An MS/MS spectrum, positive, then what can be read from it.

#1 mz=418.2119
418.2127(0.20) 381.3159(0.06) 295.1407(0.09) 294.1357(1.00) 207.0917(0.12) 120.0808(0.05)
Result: Likely formula C25H27N3O3 ([M+H]+, ion C25H28N3O3+). A better scan would help confirm this. (p = 0.76). RT 4.4 min.

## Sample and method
Species: Homo sapiens
Mass spectrometer: Q Exactive
Study design: Metabolomics of human urine, feces and swabs of skin, oral, nasal, anal and vaginal sites from women living along an urbanization gradient, from jungle villages to the city. The design compares rural and urban living within each body site.
Extract: ethanol-water (9:1)
Clinical group: healthy
Method: C18 positive ESI, Q Exactive
Material: feces
Study: Amerindians UrbanizationGradient
Tags: feces, urine, skin, urban
